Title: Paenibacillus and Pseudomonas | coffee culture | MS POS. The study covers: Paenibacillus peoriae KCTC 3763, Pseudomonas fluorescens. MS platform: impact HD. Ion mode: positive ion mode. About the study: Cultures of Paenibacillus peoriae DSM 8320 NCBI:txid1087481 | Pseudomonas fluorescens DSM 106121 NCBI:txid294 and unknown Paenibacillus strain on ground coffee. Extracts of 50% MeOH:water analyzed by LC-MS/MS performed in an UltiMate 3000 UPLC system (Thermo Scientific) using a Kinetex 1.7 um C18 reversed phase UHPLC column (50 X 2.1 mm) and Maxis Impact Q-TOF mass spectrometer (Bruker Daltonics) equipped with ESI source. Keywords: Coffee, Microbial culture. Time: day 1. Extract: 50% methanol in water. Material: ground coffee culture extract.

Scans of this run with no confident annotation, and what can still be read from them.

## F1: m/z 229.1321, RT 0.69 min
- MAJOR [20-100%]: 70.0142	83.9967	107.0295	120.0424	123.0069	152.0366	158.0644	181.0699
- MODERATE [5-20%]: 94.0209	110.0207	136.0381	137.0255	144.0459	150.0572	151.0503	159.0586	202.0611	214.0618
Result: No confident formula. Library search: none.

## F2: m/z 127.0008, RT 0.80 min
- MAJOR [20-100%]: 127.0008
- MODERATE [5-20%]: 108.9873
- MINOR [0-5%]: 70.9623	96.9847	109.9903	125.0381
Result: Likely inorganic or metal-containing ion. (p = 0.80)

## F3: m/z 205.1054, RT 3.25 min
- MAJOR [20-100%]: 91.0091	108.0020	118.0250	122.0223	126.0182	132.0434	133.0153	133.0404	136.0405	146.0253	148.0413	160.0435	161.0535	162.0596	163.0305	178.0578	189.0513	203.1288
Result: No confident formula. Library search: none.

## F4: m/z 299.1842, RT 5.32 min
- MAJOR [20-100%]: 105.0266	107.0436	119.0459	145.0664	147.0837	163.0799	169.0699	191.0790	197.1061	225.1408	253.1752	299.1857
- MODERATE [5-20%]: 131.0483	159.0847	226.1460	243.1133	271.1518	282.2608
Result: Precursor loses C2H4 to 271.1518. No confident formula. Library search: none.

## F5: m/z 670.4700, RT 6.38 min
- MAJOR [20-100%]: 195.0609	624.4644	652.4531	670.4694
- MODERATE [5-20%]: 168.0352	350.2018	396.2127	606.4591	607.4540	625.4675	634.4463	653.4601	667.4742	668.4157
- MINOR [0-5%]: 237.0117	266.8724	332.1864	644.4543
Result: Ion formula probably C40H64NO7+. (p = 0.61).
Assigned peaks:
- m/z 670.4694 precursor
- m/z 652.4531 C40H62NO6+ (loss of H2O)
- m/z 644.4543 C38H62NO7+ (loss of C2H2)
- m/z 634.4463 C40H60NO5+ (loss of 2 H2O)
- m/z 624.4644 C39H62NO5+ (loss of CH2O2)
- m/z 350.2018 C27H26+•
- m/z 332.1864 C19H26NO4+
